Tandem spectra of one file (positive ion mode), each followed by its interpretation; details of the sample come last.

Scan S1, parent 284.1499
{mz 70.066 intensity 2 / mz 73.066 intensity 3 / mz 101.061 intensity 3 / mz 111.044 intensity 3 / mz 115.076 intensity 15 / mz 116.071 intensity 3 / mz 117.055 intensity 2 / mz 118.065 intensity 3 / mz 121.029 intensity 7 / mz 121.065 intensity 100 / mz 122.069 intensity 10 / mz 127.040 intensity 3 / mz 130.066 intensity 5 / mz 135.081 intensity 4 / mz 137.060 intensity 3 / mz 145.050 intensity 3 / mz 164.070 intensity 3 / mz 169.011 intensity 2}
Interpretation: Formula candidates: C14H22NO5+ 0.82. If right, neutral C14H21NO5, [M+H]+. Under C14H22NO5+: peaks explained: 130.066 C9H8N+, 121.065 C8H9O+, 121.029 C7H5O2+, 115.076 C6H11O2+. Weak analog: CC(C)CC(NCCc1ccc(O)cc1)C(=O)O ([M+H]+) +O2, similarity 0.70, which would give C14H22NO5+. Observed at 320 s.

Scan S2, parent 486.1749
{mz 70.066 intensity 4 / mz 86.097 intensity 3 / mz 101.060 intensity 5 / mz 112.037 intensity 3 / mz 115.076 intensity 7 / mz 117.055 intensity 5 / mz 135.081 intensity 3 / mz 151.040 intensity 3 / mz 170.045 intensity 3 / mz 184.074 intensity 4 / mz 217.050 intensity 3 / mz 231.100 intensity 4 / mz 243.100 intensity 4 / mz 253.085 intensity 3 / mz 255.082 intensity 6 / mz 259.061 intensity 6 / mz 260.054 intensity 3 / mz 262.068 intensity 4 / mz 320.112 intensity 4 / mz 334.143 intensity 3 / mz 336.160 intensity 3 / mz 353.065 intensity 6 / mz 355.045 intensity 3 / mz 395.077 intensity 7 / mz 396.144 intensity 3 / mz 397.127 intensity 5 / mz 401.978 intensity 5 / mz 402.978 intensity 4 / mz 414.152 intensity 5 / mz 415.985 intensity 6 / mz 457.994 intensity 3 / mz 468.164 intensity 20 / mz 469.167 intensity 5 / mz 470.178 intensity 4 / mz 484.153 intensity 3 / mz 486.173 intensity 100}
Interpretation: Fragments with one fitting formula: 135.081 C9H11O+, 117.055 C5H9O3+, 115.076 C6H11O2+, 101.060 C5H9O2+, 86.097 C5H12N+, 70.066 C4H8N+. Observed at 317 s.

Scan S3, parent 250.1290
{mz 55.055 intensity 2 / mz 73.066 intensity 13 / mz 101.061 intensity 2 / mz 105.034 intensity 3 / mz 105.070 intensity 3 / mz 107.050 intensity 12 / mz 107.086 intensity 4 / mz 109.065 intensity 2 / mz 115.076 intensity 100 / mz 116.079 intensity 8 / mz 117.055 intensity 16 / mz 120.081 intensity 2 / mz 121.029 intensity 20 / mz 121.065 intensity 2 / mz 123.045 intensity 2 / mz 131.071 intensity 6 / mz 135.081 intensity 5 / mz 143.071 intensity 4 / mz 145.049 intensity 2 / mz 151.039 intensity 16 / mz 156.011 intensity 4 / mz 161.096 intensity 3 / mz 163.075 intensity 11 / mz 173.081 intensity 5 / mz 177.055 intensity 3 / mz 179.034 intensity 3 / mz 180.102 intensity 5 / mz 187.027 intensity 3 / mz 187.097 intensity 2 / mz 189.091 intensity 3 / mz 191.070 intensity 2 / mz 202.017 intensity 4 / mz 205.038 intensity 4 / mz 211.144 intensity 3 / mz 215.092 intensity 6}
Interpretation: Ion C10H20NO6+, likely [M+NH4]+ of C10H16O6; structure open. (p = 0.78). Observed at 315 s.
Peak formulas, by exact mass: m/z 215.092 C10H15O5+ loss of H2O + NH3 | m/z 173.081 C8H13O4+ loss of C2H7NO2 | m/z 151.039 C8H7O3+ loss of C2H13NO3 | m/z 135.081 C9H11O+ | m/z 131.071 C6H11O3+ | m/z 121.029 C7H5O2+ | m/z 117.055 C5H9O3+ | m/z 115.076 C6H11O2+ | m/z 107.086 C8H11+ | m/z 107.050 C7H7O+ | m/z 73.066 C4H9O+

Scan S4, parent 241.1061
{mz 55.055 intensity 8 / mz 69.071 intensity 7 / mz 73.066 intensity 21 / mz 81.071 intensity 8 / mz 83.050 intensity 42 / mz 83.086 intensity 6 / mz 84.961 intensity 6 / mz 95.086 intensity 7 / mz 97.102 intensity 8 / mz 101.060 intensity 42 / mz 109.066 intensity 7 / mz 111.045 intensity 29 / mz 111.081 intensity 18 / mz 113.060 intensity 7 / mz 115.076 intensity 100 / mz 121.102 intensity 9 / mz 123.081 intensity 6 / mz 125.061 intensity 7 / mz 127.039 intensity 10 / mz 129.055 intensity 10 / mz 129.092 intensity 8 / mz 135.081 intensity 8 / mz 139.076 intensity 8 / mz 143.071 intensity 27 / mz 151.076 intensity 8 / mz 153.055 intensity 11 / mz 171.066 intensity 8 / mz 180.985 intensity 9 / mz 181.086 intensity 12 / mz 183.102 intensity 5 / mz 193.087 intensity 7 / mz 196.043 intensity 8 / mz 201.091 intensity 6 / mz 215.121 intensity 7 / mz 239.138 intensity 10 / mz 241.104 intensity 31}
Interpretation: Tentative composition C12H17O5+. Another ion of the same compound would help confirm this. (p = 0.68). Observed at 319 s.
Peak formulas, by exact mass: m/z 193.087 C11H13O3+ loss of CH4O2 | m/z 183.102 C10H15O3+ loss of C2H2O2 | m/z 181.086 C10H13O3+ loss of C2H4O2 | m/z 171.066 C8H11O4+ loss of C4H6O | m/z 153.055 C8H9O3+ loss of C4H8O2 | m/z 151.076 C9H11O2+ loss of C3H6O3 | m/z 143.071 C7H11O3+ loss of C5H6O2 | m/z 139.076 C8H11O2+ | m/z 135.081 C9H11O+ | m/z 129.092 C7H13O2+ | m/z 129.055 C6H9O3+ | m/z 127.039 C6H7O3+ | m/z 125.061 C7H9O2+ | m/z 123.081 C8H11O+ | m/z 121.102 C9H13+ | m/z 115.076 C6H11O2+ | m/z 113.060 C6H9O2+ | m/z 111.081 C7H11O+ | m/z 111.045 C6H7O2+ | m/z 109.066 C7H9O+ | m/z 101.060 C5H9O2+ | m/z 97.102 C7H13+ | m/z 95.086 C7H11+ | m/z 83.086 C6H11+ | m/z 83.050 C5H7O+ | m/z 81.071 C6H9+ | m/z 73.066 C4H9O+ | m/z 69.071 C5H9+

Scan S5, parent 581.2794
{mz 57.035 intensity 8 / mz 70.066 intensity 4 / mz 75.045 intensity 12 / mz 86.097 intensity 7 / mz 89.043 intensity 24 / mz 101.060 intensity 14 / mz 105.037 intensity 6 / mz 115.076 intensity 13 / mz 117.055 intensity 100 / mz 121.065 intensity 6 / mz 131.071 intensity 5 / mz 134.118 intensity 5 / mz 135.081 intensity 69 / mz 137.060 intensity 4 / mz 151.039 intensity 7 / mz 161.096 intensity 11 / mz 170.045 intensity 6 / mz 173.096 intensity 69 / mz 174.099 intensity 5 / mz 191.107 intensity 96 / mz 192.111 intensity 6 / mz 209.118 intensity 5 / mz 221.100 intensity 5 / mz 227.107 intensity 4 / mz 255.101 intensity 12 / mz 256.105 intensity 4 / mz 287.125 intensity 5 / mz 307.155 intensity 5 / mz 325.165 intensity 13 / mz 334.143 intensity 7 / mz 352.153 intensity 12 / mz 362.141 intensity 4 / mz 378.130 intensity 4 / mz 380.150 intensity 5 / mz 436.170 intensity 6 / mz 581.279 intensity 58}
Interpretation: Fragments with one fitting formula: 135.081 C9H11O+, 134.118 C6H16NO2+, 121.065 C8H9O+, 117.055 C5H9O3+, 115.076 C6H11O2+, 101.060 C5H9O2+, 86.097 C5H12N+, 75.045 C3H7O2+. Observed at 318 s.

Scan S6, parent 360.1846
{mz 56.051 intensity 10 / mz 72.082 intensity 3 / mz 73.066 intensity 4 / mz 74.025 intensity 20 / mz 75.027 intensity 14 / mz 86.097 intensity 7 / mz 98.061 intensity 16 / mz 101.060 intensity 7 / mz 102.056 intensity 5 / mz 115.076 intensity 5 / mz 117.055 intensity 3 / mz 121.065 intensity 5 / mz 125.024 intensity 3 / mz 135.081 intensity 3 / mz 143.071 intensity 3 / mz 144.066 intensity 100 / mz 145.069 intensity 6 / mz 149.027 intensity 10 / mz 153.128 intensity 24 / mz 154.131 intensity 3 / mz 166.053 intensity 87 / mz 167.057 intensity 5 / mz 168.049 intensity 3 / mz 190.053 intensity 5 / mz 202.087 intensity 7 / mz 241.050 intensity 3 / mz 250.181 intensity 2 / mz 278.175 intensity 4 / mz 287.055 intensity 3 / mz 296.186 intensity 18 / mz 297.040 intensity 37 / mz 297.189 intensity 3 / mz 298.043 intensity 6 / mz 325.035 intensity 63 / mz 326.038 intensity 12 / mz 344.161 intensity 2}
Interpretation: Fragments with one fitting formula: 144.066 C6H10NO3+, 101.060 C5H9O2+, 98.061 C5H8NO+, 86.097 C5H12N+, 74.025 C2H4NO2+. Observed at 317 s.

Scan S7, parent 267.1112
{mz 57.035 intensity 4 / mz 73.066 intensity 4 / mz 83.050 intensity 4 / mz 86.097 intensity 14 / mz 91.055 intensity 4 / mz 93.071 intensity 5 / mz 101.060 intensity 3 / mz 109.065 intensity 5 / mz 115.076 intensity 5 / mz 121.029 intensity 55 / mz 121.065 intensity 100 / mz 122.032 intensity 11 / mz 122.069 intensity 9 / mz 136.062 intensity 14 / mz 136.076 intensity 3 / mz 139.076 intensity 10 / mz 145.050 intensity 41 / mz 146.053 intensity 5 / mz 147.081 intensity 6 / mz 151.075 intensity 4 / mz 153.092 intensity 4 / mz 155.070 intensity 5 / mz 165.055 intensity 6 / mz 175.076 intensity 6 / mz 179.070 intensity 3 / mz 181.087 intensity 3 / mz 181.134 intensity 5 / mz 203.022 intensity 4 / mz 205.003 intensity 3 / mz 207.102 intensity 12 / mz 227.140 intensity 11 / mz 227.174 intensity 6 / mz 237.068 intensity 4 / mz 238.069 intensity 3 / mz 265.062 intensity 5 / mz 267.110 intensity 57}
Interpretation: Tentative composition C14H16N2NaO2+. Another ion of the same compound would help confirm this. (p = 0.74). Observed at 319 s.
Peak formulas, by exact mass: m/z 267.110 C14H16N2NaO2+ precursor | m/z 207.102 C13H14NNa+• | m/z 175.076 C11H11O2+ loss of C3H5N2Na | m/z 147.081 C10H11O+ | m/z 145.050 C7H8NNaO+• | m/z 139.076 C8H11O2+ | m/z 121.065 C8H9O+ | m/z 121.029 C7H5O2+ | m/z 115.076 C6H11O2+ | m/z 109.065 C7H9O+ | m/z 93.071 C7H9+ | m/z 86.097 C5H12N+ | m/z 57.035 C3H5O+

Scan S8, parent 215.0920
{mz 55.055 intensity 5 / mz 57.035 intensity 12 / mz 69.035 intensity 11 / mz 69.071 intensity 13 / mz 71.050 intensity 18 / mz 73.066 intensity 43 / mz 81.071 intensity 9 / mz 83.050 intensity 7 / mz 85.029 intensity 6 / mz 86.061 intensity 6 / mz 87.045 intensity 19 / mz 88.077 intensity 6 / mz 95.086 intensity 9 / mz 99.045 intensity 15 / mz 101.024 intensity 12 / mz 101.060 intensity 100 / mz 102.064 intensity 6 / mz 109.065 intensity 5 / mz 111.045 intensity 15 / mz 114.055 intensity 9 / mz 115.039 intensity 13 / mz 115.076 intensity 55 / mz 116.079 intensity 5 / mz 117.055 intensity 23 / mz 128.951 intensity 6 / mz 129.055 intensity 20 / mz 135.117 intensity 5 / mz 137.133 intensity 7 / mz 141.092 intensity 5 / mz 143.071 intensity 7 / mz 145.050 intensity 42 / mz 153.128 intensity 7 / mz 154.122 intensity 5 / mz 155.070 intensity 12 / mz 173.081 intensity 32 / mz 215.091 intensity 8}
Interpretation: Tentative composition C10H15O5+. (p = 0.83). Observed at 318 s.
Peak formulas, by exact mass: m/z 215.091 C10H15O5+ precursor | m/z 173.081 C8H13O4+ loss of C2H2O | m/z 155.070 C8H11O3+ loss of C2H4O2 | m/z 145.050 C6H9O4+ loss of C4H6O | m/z 143.071 C7H11O3+ loss of C3H4O2 | m/z 141.092 C8H13O2+ loss of C2H2O3 | m/z 129.055 C6H9O3+ loss of C4H6O2 | m/z 117.055 C5H9O3+ loss of C5H6O2 | m/z 115.076 C6H11O2+ | m/z 115.039 C5H7O3+ | m/z 111.045 C6H7O2+ | m/z 109.065 C7H9O+ | m/z 101.060 C5H9O2+ | m/z 101.024 C4H5O3+ | m/z 99.045 C5H7O2+ | m/z 95.086 C7H11+ | m/z 87.045 C4H7O2+ | m/z 85.029 C4H5O2+ | m/z 83.050 C5H7O+ | m/z 81.071 C6H9+ | m/z 73.066 C4H9O+ | m/z 71.050 C4H7O+ | m/z 69.071 C5H9+ | m/z 69.035 C4H5O+ | m/z 57.035 C3H5O+ | m/z 55.055 C4H7+

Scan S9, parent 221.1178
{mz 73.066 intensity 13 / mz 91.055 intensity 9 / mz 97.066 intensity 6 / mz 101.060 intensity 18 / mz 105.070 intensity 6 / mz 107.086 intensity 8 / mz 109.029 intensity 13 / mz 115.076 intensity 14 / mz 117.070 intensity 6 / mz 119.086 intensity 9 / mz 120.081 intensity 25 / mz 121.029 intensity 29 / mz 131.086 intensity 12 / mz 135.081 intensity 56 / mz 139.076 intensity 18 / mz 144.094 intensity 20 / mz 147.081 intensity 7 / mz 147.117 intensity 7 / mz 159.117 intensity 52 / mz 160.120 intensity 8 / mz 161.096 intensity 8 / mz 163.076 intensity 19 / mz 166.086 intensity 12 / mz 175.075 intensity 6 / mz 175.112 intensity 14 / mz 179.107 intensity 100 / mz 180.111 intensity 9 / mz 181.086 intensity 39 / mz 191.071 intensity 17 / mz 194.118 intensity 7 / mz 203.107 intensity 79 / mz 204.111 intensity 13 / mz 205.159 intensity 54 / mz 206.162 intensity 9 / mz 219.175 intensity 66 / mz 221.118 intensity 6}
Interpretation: Neutral losses: C2H2O to 179.107. Fragments with one fitting formula: 159.117 C12H15+, 147.117 C11H15+, 135.081 C9H11O+, 131.086 C10H11+, 119.086 C9H11+, 117.070 C9H9+, 115.076 C6H11O2+, 109.029 C6H5O2+, 107.086 C8H11+, 105.070 C8H9+, 101.060 C5H9O2+, 97.066 C6H9O+, 91.055 C7H7+, 73.066 C4H9O+. Observed at 317 s.

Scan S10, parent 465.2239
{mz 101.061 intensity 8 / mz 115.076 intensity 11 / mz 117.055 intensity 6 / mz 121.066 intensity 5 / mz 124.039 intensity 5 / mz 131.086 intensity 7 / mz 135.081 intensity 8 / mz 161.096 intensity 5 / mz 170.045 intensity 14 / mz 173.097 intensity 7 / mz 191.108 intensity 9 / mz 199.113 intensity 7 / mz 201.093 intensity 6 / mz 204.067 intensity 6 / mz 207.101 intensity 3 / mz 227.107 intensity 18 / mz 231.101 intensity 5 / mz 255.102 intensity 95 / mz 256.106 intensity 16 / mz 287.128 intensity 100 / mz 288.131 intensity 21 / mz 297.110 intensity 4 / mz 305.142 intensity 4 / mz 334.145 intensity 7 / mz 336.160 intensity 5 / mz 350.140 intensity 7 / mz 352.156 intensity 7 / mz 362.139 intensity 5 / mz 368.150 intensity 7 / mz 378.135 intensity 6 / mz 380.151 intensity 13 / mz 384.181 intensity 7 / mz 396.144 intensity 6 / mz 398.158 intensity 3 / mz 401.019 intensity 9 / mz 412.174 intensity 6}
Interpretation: Tentative composition C23H33N2O8+. (p = 0.61). Observed at 316 s.
Peak formulas, by exact mass: m/z 384.181 C22H26NO5+ loss of CH7NO3 | m/z 380.151 C22H22NO5+ loss of CH11NO3 | m/z 368.150 C21H22NO5+ loss of C2H11NO3 | m/z 362.139 C22H20NO4+ | m/z 352.156 C21H22NO4+ | m/z 350.140 C21H20NO4+ | m/z 336.160 C21H22NO3+ | m/z 334.145 C21H20NO3+ | m/z 297.110 C13H17N2O6+ | m/z 287.128 C17H19O4+ | m/z 255.102 C16H15O3+ | m/z 227.107 C15H15O2+ | m/z 204.067 C11H10NO3+ | m/z 201.093 C13H13O2+ | m/z 199.113 C14H15O+ | m/z 191.108 C12H15O2+ | m/z 173.097 C12H13O+ | m/z 170.045 C7H8NO4+ | m/z 161.096 C11H13O+ | m/z 135.081 C9H11O+ | m/z 131.086 C10H11+ | m/z 124.039 C6H6NO2+ | m/z 121.066 C8H9O+ | m/z 117.055 C5H9O3+ | m/z 115.076 C6H11O2+ | m/z 101.061 C5H9O2+

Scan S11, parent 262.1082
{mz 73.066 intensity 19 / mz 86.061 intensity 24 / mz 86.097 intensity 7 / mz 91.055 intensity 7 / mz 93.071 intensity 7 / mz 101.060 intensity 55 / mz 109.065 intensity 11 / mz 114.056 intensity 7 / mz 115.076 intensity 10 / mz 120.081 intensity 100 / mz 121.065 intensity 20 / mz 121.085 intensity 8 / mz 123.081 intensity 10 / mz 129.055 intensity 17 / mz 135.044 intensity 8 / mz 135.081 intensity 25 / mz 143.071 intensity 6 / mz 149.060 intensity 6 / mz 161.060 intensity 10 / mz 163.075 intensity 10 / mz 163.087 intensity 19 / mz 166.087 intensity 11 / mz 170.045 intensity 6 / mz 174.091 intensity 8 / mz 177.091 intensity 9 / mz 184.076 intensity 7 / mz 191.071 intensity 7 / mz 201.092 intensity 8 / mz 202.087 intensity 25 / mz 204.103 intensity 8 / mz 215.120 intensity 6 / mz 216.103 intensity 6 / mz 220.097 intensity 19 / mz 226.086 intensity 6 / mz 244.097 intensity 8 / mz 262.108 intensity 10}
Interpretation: Formula candidates: C14H16NO4+ 0.86. Under C14H16NO4+: peaks explained: 244.097 C14H14NO3+, 226.086 C14H12NO2+, 220.097 C12H14NO3+, 216.103 C13H14NO2+, 204.103 C12H14NO2+, 202.087 C12H12NO2+, 201.092 C13H13O2+, 191.071 C11H11O3+, 184.076 C12H10NO+, 177.091 C11H13O2+, 174.091 C11H12NO+, 170.045 C7H8NO4+, 166.087 C9H12NO2+, 163.075 C10H11O2+, 161.060 C10H9O2+, 149.060 C9H9O2+, 143.071 C7H11O3+, 135.081 C9H11O+, 135.044 C8H7O2+, 129.055 C6H9O3+, 123.081 C8H11O+, 121.065 C8H9O+, 120.081 C8H10N+, 115.076 C6H11O2+, 114.056 C5H8NO2+, 109.065 C7H9O+, 101.060 C5H9O2+, 93.071 C7H9+, 91.055 C7H7+, 86.061 C4H8NO+, 73.066 C4H9O+. Observed at 320 s.

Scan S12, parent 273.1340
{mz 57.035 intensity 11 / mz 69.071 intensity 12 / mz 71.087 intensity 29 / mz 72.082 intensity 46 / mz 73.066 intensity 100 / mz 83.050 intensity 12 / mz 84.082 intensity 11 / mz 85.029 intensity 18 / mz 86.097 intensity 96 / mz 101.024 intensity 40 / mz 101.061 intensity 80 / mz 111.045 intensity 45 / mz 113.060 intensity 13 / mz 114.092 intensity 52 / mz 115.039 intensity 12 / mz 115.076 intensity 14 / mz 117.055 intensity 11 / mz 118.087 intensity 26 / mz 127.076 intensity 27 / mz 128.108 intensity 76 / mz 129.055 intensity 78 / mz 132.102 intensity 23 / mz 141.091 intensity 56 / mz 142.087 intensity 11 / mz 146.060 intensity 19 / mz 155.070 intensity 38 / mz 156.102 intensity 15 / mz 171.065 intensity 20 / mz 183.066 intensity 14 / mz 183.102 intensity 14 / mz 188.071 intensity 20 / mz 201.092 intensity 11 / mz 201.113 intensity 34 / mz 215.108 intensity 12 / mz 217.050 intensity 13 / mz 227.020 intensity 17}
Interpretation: Neutral losses: C5H8O4 to 141.091, C6H10O4 to 127.076. Fragments with one fitting formula: 132.102 C6H14NO2+, 129.055 C6H9O3+, 128.108 C7H14NO+, 127.076 C7H11O2+, 118.087 C5H12NO2+, 117.055 C5H9O3+, 115.076 C6H11O2+, 115.039 C5H7O3+, 114.092 C6H12NO+, 113.060 C6H9O2+, 111.045 C6H7O2+, 101.061 C5H9O2+, 101.024 C4H5O3+, 86.097 C5H12N+, 85.029 C4H5O2+, 84.082 C5H10N+, 83.050 C5H7O+. Observed at 318 s.

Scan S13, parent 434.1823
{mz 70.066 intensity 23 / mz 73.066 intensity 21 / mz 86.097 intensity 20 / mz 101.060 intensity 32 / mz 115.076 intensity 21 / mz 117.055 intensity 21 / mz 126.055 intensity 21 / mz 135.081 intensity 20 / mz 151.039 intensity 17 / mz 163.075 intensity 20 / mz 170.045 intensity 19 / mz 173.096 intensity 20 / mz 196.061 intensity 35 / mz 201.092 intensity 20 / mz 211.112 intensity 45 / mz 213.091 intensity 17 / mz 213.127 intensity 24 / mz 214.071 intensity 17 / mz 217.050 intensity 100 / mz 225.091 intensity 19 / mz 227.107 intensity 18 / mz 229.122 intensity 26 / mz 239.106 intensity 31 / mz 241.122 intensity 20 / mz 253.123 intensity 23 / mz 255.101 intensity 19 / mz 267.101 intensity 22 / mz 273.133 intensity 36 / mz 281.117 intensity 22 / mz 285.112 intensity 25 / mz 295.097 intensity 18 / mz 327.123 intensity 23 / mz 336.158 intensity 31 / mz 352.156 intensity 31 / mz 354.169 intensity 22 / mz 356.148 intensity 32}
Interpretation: Fragments with one fitting formula: 135.081 C9H11O+, 126.055 C6H8NO2+, 117.055 C5H9O3+, 115.076 C6H11O2+, 101.060 C5H9O2+, 86.097 C5H12N+, 73.066 C4H9O+, 70.066 C4H8N+. Observed at 318 s.

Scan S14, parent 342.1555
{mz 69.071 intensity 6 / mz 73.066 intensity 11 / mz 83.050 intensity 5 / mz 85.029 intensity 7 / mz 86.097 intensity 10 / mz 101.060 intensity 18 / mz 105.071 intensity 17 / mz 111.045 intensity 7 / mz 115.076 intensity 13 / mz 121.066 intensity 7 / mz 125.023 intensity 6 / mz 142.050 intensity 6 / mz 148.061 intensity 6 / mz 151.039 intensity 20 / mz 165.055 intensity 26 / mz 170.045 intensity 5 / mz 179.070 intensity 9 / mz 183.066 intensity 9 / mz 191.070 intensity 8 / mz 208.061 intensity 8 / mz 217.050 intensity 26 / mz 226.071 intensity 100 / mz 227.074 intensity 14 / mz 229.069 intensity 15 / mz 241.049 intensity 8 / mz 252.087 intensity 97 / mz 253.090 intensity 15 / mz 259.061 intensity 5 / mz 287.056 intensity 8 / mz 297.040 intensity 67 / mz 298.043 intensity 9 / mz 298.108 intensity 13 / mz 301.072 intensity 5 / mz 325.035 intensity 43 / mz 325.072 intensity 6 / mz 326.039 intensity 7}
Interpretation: Fragments with one fitting formula: 142.050 C6H8NO3+, 121.066 C8H9O+, 115.076 C6H11O2+, 111.045 C6H7O2+, 105.071 C8H9+, 101.060 C5H9O2+, 86.097 C5H12N+, 85.029 C4H5O2+, 83.050 C5H7O+. Observed at 318 s.

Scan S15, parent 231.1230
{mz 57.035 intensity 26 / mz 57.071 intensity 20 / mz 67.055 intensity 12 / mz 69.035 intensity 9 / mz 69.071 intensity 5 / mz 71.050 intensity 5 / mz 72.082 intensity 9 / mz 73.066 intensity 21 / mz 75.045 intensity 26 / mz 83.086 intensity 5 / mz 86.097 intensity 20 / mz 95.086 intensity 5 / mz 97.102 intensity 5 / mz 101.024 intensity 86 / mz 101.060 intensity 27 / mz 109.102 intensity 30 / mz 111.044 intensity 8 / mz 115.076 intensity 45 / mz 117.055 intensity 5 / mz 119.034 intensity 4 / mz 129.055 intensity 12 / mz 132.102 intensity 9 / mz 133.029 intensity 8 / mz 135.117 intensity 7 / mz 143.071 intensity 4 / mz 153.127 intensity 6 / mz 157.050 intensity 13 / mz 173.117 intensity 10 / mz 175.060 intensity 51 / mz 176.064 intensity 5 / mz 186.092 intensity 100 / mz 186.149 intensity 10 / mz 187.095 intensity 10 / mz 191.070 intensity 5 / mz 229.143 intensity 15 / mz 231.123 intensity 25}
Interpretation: Neutral losses: C4H8 to 175.060. Fragments with one fitting formula: 129.055 C6H9O3+, 117.055 C5H9O3+, 115.076 C6H11O2+, 111.044 C6H7O2+, 109.102 C8H13+, 101.060 C5H9O2+, 101.024 C4H5O3+, 97.102 C7H13+, 95.086 C7H11+, 86.097 C5H12N+, 75.045 C3H7O2+, 73.066 C4H9O+, 72.082 C4H10N+, 71.050 C4H7O+, 69.071 C5H9+, 67.055 C5H7+. Observed at 315 s.

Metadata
Organism: Fusarium fujikuroi
Mass spectrometer: Q Exactive
Run details: medium: low-nitrogen ICI medium (6 mM NH4NO3); material: culture extract; treatment: conditioned medium of R. solanacearum ΔrmyA mutant (no ralsolamycin)
Study: Fusarium
Tags: Co-Culture 10% ICI 100% ICI
